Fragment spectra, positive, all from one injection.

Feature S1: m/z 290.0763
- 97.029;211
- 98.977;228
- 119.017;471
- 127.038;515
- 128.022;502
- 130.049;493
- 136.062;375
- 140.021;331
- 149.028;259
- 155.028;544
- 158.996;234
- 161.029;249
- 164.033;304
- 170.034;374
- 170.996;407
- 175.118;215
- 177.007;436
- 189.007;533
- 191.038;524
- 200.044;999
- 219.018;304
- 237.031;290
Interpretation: Probably not a sample metabolite as such: calcium adduct ion, CaC6H20NO9+. Eluted at 0.3 min.

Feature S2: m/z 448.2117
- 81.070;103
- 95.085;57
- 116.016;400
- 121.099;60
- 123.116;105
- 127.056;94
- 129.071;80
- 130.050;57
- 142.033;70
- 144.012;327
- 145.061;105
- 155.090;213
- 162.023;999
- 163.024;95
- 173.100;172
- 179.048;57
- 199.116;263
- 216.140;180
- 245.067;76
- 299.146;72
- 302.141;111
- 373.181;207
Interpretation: Ion C19H34N3O7S+, likely [M+H]+ of C19H33N3O7S; structure open. Likely class: Carboxylic acids and derivatives. Eluted at 4.0 min.
Ranked candidates for C19H33N3O7S [M+H]+: CCCCCCC(CC=O)SCC(NC(=O)CCC(N)C(=O)O)C(=O)NCC(=O)O 30%; something else 70%

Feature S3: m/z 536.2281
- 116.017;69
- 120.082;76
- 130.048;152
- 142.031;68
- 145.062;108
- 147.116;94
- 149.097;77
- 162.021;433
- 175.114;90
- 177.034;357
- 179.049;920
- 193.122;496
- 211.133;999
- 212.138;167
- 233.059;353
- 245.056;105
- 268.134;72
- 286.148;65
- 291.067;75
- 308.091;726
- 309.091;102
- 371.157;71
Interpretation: Ion C22H38N3O10S+, likely [M+H]+ of C22H37N3O10S; structure open. Likely class: Carboxylic acids and derivatives. Eluted at 3.6 min.

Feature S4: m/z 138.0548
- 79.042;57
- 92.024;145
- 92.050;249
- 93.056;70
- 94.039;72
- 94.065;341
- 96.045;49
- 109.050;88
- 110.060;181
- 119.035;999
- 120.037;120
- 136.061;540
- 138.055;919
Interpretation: Mass differences fit CO to 110.060, CO2 to 94.065, CH2O2 to 92.050. The ion is C7H8NO2+. Eluted at 0.3 min.

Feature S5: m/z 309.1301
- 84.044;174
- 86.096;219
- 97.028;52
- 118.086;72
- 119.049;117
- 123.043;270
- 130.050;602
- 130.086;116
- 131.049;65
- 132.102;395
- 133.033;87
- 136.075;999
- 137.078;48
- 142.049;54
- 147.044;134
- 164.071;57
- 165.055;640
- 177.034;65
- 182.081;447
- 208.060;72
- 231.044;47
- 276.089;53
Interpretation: Ion C11H21N2O8+, likely [M+H]+ of C11H20N2O8; structure open. Likely class: Carboxylic acids and derivatives. A better scan would help confirm this. Eluted at 0.3 min.
Ranked candidates for C11H20N2O8 [M+H]+: NC(=O)CCC(NCC(=O)C(O)C(O)C(O)CO)C(=O)O 37%; NC(=O)CCC(NC(C=O)C(O)C(O)C(O)CO)C(=O)O (in silico) 3%; something else 60%

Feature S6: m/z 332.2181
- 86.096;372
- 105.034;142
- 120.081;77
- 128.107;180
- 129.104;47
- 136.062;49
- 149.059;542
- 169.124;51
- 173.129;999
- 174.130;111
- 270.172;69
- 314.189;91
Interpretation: Tentatively Ser-Leu-Ile, CCC(C)C(NC(=O)C(CC(C)C)NC(=O)C(N)CO)C(=O)O or a related isomer (C15H29N3O5, [M+H]+). Likely class: Carboxylic acids and derivatives. Eluted at 3.4 min.
Ranked candidates for C15H29N3O5 [M+H]+: Ser-Leu-Leu, CC(C)CC(NC(=O)C(CC(C)C)NC(=O)C(N)CO)C(=O)O 15%; Ser-Ile-Leu, CCC(C)C(NC(=O)C(N)CO)C(=O)NC(CC(C)C)C(=O)O 5%; Ser-Leu-Ile, CCC(C)C(NC(=O)C(CC(C)C)NC(=O)C(N)CO)C(=O)O 4%; Ser-Ile-Ile, CCC(C)C(NC(=O)C(NC(=O)C(N)CO)C(C)CC)C(=O)O 4%; something else 72%

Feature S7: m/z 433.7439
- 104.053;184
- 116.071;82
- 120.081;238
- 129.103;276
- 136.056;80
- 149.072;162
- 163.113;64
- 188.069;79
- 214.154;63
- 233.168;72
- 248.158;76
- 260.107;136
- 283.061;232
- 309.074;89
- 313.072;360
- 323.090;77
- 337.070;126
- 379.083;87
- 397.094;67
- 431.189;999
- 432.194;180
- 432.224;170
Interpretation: By mass alone: 129.103 C6H13N2O+, 120.081 C8H10N+, 116.071 C5H10NO2+. Eluted at 3.8 min.

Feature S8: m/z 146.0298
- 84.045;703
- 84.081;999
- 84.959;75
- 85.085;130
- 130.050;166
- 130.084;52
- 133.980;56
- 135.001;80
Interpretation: By mass alone: 84.045 C4H6NO+. Eluted at 0.2 min.

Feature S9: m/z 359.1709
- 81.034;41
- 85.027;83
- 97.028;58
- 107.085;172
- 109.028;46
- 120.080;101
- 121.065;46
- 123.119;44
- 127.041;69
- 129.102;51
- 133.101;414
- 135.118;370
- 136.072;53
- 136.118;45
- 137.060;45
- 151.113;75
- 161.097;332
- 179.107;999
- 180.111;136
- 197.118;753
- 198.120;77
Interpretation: Mass differences fit C6H10O5 to 197.118, C6H12O6 to 179.107. By mass alone: 135.118 C10H15+, 133.101 C10H13+, 120.080 C8H10N+, 107.085 C8H11+. Eluted at 3.2 min.

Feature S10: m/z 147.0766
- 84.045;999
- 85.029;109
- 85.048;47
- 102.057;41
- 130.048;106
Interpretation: [M+H]+ of C5H10N2O3, probably Glutamine, NC(=O)CCC(N)C(=O)O. Likely class: Carboxylic acids and derivatives. Eluted at 0.3 min.
Ranked candidates for C5H10N2O3 [M+H]+: Glutamine, NC(=O)CCC(N)C(=O)O 90%; something else 10%

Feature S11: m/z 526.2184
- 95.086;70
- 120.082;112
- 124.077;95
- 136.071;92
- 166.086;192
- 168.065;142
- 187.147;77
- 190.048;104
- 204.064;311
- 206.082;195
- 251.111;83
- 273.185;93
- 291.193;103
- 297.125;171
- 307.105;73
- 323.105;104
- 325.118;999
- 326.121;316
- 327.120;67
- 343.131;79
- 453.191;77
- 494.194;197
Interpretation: Ion C27H32N3O8+, likely [M+H]+ of C27H31N3O8; structure open. Eluted at 4.1 min.

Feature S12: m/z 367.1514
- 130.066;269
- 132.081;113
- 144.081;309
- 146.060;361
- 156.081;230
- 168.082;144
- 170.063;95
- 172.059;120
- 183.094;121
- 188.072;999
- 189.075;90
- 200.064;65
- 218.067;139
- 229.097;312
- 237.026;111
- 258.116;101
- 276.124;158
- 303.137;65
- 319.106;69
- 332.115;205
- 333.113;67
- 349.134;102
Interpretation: Mass differences fit H2O + NH3 to 332.115. Tentatively 1-beta-D-Glucopyranosyl-L-tryptophan, NC(Cc1cn(C2OC(CO)C(O)C(O)C2O)c2ccccc12)C(=O)O (C17H22N2O7, [M+H]+). Likely class: Nucleoside and nucleotide analogues. Eluted at 0.8 min.
Ranked candidates for C17H22N2O7 [M+H]+: 1-beta-D-Glucopyranosyl-L-tryptophan, NC(Cc1cn(C2OC(CO)C(O)C(O)C2O)c2ccccc12)C(=O)O 70%; Tryptophan 2-C-mannoside, NC(Cc1c(C2OC(CO)C(O)C(O)C2O)[nH]c2ccccc12)C(=O)O 9%; something else 21%

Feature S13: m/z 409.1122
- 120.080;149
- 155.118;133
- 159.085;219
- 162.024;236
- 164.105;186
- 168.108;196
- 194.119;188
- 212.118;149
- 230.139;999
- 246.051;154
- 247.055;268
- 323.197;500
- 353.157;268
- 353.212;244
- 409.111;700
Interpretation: By mass alone: 155.118 C8H15N2O+, 120.080 C8H10N+. Eluted at 2.9 min.

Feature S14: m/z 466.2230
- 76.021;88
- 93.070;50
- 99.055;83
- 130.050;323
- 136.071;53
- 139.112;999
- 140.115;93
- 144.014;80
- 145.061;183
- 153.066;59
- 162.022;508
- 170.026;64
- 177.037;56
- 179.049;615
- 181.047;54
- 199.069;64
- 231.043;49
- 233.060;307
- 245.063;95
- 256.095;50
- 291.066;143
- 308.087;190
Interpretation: Ion C19H36N3O8S+, likely [M+H]+ of C19H35N3O8S; structure open. Likely class: Carboxylic acids and derivatives. Eluted at 3.8 min.
Ranked candidates for C19H35N3O8S [M+H]+: CCCCCC(O)C(CCO)SCC(NC(=O)CCC(N)C(=O)O)C(=O)NCC(=O)O 44%; CCCCCC(O)CCC(O)NC(CCC(=O)NC(CS)C(=O)NCC(=O)O)C(=O)O 4%; something else 52%

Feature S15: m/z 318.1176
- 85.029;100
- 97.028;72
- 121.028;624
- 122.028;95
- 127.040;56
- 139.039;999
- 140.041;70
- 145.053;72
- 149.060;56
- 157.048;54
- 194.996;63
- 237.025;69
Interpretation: Tentatively Benzoic acid + 1O, O-Hex, O=C(O)c1ccc(OC2OC(CO)C(O)C(O)C2O)cc1 or a related isomer (C13H16O8, [M+NH4]+). Likely class: Organooxygen compounds. Eluted at 1.3 min.
Ranked candidates for C13H16O8 [M+NH4]+: Benzoic acid + 1O, O-Hex, O=C(O)c1ccc(OC2OC(CO)C(O)C(O)C2O)cc1 14%; glucosyl salicylate, O=C(OC1OC(CO)C(O)C(O)C1O)c1ccccc1O 4%; 1-(4-Hydroxybenzoyl)glucose, O=C(OC1OC(CO)C(O)C(O)C1O)c1ccc(O)cc1 4%; something else 78%

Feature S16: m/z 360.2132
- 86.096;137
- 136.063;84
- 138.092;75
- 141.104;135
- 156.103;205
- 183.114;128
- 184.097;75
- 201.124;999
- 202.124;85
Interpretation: Tentative composition C16H30N3O6+. This spectrum alone may not be enough to confirm it. Eluted at 3.6 min.

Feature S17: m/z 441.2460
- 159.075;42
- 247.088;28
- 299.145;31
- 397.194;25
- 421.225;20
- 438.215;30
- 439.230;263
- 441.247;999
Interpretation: The ion is C21H38NaO8+. A better scan would help confirm this. Eluted at 4.2 min.

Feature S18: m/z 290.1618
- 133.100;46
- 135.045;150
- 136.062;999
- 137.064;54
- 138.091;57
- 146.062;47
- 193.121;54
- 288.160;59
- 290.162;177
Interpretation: Unknown. Eluted at 3.8 min.

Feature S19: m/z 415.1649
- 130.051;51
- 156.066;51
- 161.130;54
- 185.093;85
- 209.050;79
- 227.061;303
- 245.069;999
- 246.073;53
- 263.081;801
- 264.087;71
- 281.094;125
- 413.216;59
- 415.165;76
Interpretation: By mass alone: 156.066 C7H10NO3+. Formula candidates: C17H27N4O6S+ (score 0.18, explains 85%). Eluted at 4.0 min.

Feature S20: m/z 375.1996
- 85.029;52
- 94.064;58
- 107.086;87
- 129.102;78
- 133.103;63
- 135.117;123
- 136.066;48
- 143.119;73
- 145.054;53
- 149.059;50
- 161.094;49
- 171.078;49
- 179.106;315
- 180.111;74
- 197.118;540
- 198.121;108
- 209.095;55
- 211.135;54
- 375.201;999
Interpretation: By mass alone: 143.119 C7H15N2O+, 135.117 C10H15+, 85.029 C4H5O2+. Eluted at 3.2 min.

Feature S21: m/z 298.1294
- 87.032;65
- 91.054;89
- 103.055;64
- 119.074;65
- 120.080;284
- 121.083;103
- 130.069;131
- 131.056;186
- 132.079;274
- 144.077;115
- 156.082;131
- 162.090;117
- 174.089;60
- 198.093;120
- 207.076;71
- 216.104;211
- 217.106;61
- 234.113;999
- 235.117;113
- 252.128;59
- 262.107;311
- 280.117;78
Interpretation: Mass differences fit 2 H2O to 262.107, CH2O2 + H2O to 234.113. By mass alone: 120.080 C8H10N+, 91.054 C7H7+. Formula candidates: C14H20NO6+ (score 0.89, explains 48%). If right, neutral C14H19NO6, [M+H]+. Eluted at 0.6 min.

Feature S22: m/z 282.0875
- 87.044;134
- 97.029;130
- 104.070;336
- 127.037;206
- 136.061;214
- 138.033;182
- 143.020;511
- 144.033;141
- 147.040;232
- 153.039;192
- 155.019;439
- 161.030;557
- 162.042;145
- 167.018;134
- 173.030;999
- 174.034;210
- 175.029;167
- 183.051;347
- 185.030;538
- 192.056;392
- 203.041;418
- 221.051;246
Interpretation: By mass alone: 104.070 C4H10NO2+, 97.029 C5H5O2+, 87.044 C4H7O2+. Eluted at 0.3 min.

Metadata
Source given for the study: food metagenome
Acquired on: maXis
Material: Cucumber_raw
Data set: Qemistree Food data set with inputs
Repository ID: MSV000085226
